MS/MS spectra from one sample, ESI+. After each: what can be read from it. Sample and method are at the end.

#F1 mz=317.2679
57.070, 46 [C4H9+]
67.055, 85 [C5H7+]
81.070, 77 [C6H9+]
91.054, 60 [C7H7+]
93.070, 45 [C7H9+]
95.085, 83 [C7H11+]
105.070, 94 [C8H9+]
117.070, 39 [C9H9+]
119.086, 71 [C9H11+ (C9H26O4 lost)]
129.070, 50
131.085, 100 [C10H11+ (C8H26O4 lost)]
133.101, 40 [C10H13+ (C8H24O4 lost)]
145.101, 74 [C11H13+ (C7H24O4 lost)]
157.101, 48
159.117, 43 [C12H15+ (C6H22O4 lost)]
171.116, 41
173.133, 48 [C13H17+ (C5H20O4 lost)]
183.117, 74
201.127, 65
243.210, 39
267.210, 38
285.221, 86
Identity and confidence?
Likely formula C18H36O4 ([M+H]+, ion C18H37O4+). Confidence 0.71. RT 446 s.

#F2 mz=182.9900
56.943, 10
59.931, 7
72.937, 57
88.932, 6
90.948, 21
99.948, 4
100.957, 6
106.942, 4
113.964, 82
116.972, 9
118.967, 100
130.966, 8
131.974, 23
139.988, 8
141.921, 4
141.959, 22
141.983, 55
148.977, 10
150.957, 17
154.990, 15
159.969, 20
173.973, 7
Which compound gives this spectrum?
Reads as inorganic or metal-containing ion. Confidence 0.80. RT 445 s.

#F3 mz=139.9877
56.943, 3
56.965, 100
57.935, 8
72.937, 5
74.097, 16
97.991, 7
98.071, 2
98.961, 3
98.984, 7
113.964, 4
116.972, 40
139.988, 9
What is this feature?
Reads as inorganic or metal-containing ion. Confidence 0.80. RT 445 s.

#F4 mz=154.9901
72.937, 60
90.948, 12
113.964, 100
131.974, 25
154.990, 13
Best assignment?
Reads as inorganic or metal-containing ion. Confidence 0.80. RT 447 s.

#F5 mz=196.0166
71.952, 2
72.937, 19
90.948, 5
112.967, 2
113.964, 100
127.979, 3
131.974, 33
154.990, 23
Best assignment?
Reads as inorganic or metal-containing ion. Confidence 0.80. RT 445 s.

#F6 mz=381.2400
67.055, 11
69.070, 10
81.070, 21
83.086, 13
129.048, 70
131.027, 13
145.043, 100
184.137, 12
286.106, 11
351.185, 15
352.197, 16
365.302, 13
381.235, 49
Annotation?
Tentative formulas, best first: C17H37N2O5S+, score 0.12. Low-mass fragments fit 83.086 C6H11+, 81.070 C6H9+, 69.070 C5H9+, 67.055 C5H7+. RT 446 s.

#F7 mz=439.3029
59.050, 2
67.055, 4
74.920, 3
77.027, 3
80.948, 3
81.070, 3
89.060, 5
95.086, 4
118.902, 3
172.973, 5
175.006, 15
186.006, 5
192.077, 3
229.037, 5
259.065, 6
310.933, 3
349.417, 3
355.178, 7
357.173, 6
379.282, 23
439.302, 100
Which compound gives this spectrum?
Likely formula C23H44O6 ([M+Na]+, ion C23H44NaO6+). RT 444 s.

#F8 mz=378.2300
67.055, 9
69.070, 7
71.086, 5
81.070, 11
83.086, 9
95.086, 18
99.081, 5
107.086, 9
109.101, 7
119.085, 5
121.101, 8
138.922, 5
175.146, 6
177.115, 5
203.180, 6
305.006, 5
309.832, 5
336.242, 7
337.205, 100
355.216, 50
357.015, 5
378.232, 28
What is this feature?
Low-mass fragments fit 121.101 C9H13+, 119.085 C9H11+, 109.101 C8H13+, 107.086 C8H11+, 95.086 C7H11+, 83.086 C6H11+, 81.070 C6H9+, 71.086 C5H11+, 69.070 C5H9+, 67.055 C5H7+. RT 445 s.

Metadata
Sample origin: Mus musculus
Acquired on: Q Exactive
Study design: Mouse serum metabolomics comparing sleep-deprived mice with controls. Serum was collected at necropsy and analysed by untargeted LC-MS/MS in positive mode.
Strain: C57BL/6N
Extract: methanol-water (4:1)
Health: healthy
Treatment: control (no sleep deprivation)
Method: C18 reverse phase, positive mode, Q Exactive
Material: serum
Title: ONR Primary - plasma
Repository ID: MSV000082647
